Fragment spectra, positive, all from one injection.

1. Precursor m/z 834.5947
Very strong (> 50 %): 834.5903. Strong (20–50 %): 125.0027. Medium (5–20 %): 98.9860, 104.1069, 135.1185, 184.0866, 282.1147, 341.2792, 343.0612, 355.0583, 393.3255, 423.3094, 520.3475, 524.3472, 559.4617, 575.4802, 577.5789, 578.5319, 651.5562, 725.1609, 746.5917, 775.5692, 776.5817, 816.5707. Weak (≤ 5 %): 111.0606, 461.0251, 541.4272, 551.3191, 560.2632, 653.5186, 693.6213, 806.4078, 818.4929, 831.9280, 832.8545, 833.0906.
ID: Probably PC 40:6, C48H84NO8P, as [M+H]+. A better scan would help confirm this. tR 10.6 min.
Peak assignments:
834.5903 C48H85NO8P+ precursor
575.4802 C40H63O2+
524.3472 C29H51NO5P+
423.3094 C25H43O5+
104.1069 C5H14NO+

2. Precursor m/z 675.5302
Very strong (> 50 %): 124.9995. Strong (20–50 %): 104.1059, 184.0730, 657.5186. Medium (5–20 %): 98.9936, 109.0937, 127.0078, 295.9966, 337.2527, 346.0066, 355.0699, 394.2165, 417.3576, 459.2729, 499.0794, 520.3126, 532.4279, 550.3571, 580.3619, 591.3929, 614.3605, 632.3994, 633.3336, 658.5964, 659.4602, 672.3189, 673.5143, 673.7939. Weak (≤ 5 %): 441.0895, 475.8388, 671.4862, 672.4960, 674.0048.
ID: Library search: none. No confident formula. Mass differences fit H2O to 657.5186. Low-mass fragments fit 104.1059 C5H14NO+. Often a marker: 104.1059 (choline); isomers are possible. tR 9.6 min.

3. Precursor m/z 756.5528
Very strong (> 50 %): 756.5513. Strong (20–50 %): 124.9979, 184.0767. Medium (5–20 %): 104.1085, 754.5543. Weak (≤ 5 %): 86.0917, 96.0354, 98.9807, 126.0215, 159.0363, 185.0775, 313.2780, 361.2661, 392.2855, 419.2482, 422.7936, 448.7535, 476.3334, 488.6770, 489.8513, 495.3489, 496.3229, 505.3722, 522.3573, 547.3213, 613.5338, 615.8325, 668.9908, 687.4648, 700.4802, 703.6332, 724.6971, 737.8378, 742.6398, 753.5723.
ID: Tentative composition C42H79NO8P+. A better scan would help confirm this. tR 10.5 min.

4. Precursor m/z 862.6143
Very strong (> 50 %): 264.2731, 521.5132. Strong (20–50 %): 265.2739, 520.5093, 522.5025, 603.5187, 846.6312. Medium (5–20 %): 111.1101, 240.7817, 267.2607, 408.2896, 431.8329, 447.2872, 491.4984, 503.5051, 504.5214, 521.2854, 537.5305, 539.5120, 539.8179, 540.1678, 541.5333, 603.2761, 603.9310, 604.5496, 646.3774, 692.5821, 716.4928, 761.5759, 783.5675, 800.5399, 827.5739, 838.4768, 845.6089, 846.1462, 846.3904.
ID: Probably Hex2Cer 34:1;O2, C46H87NO13, as [M+H]+. tR 9.6 min.
Peak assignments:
716.4928 C38H70NO11+
692.5821 C42H78NO6+
604.5496 C35H74NO6+
541.5333 C38H69O+
447.2872 C30H39O3+
408.2896 C27H38NO2+

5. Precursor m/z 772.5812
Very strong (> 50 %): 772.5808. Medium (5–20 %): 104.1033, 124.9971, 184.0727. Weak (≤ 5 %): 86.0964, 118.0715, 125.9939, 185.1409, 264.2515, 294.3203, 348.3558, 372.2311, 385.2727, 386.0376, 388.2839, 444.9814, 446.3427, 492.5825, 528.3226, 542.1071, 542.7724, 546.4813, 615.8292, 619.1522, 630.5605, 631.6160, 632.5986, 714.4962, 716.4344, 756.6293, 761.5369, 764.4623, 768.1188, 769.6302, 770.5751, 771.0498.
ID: Tentative composition C43H83NO8P+. tR 9.8 min.

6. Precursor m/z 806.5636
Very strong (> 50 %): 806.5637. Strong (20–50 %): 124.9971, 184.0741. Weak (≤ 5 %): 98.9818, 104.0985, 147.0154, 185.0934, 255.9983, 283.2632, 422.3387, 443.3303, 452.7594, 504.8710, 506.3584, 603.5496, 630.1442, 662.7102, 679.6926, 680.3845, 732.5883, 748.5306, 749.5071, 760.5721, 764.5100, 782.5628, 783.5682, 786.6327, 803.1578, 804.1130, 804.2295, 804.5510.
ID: Ion C46H81NO8P+, likely [M+H]+ of C46H80NO8P; structure open. Likely class: Glycerophospholipids. tR 10.2 min.
Peak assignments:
806.5637 C46H81NO8P+ precursor
749.5071 C43H74O8P+ (loss of C3H7N)
184.0741 C12H10NO+

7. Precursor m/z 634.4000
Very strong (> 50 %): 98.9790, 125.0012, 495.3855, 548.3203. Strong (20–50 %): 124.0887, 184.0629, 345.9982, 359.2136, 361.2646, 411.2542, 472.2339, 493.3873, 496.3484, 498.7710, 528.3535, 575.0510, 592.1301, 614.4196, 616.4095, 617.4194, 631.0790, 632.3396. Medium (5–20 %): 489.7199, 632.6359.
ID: Tentative composition C32H61NO9P+. A better scan would help confirm this. tR 9.7 min.

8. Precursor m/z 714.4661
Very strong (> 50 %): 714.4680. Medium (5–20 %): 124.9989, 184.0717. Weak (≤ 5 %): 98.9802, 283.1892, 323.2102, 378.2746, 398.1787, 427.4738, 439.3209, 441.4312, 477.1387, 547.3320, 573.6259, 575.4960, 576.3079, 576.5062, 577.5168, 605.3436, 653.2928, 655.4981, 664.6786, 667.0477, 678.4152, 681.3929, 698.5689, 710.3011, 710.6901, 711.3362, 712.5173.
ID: Tentative composition C38H69NO9P+. Likely class: Glycerophospholipids. tR 10.2 min.
Peak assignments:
714.4680 C38H69NO9P+ precursor
577.5168 C37H69O4+
441.4312 C31H55N+•
439.3209 C25H46NO3P+•
283.1892 C16H27O4+
184.0717 C5H15NO4P+

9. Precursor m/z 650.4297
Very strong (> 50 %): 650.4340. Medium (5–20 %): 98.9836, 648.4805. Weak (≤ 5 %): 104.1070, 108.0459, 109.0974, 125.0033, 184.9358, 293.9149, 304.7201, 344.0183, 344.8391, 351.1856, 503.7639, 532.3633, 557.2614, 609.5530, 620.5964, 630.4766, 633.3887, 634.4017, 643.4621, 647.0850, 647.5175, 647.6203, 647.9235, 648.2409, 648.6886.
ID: Tentative composition C33H65NO9P+. A better scan would help confirm this. tR 9.8 min.

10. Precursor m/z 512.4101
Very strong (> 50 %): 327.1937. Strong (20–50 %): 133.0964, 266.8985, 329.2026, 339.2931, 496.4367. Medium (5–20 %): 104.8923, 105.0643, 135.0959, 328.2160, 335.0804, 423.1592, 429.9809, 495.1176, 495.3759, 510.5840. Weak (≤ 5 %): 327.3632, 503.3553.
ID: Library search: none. No confident formula. Low-mass fragments fit 133.0964 C5H13N2O2+, 105.0643 C3H9N2O2+. tR 10.4 min.

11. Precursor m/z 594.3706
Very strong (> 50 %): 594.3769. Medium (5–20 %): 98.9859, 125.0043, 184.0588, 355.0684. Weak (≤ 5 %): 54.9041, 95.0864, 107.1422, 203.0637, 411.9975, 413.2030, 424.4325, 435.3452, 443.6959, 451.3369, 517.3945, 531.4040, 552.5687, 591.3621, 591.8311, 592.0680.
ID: Tentative composition C29H57NO9P+. tR 10.7 min.

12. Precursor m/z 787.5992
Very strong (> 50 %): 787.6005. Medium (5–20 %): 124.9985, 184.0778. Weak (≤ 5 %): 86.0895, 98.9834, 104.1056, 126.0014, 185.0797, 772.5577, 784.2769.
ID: The ion is C44H85NO8P+. The selected precursor is its M+1 isotope peak. tR 10.5 min.

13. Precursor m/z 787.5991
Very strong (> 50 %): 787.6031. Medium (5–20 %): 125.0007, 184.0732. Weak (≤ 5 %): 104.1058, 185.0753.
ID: The ion is C44H85NO8P+. Likely class: Glycerophospholipids. The selected precursor is its M+1 isotope peak. tR 10.0 min.

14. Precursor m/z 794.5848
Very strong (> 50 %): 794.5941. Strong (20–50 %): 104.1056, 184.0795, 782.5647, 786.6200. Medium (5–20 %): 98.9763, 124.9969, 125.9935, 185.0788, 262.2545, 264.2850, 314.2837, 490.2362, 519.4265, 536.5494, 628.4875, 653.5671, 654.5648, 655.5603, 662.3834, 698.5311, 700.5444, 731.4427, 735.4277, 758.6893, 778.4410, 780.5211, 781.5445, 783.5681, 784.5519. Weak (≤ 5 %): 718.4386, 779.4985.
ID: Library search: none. No confident formula. Mass differences fit C2H8NO4P to 653.5671. Low-mass fragments fit 104.1056 C5H14NO+. Often a marker: 104.1056 (choline); isomers are possible. tR 10.4 min.

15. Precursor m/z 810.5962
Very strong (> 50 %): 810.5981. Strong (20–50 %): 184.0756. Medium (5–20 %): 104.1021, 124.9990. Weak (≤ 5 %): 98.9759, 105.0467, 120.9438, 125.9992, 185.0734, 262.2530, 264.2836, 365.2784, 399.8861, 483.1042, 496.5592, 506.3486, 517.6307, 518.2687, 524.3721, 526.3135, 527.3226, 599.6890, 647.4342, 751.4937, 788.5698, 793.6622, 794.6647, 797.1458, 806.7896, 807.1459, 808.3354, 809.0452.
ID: Tentative composition C46H85NO8P+. Likely class: Glycerophospholipids. A better scan would help confirm this. tR 10.3 min.
Peak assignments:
810.5981 C46H85NO8P+ precursor
184.0756 C12H10NO+

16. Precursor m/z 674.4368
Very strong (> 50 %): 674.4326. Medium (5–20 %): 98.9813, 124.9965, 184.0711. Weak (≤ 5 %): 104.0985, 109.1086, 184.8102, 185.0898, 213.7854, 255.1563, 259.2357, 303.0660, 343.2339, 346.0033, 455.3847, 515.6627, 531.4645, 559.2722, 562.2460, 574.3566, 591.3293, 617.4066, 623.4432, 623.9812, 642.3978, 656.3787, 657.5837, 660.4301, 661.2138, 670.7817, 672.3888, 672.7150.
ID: Tentative composition C35H65NO9P+. A better scan would help confirm this. tR 9.7 min.

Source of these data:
MS platform: micrOTOF-Q II
Run type: blank
Project: Study on the metabolomics and lipidomics approach of cells infected by SARS-CoV-2 virus
Keywords: mass spectrometry, metabolomics, lipidomics, SARS-CoV-2
MassIVE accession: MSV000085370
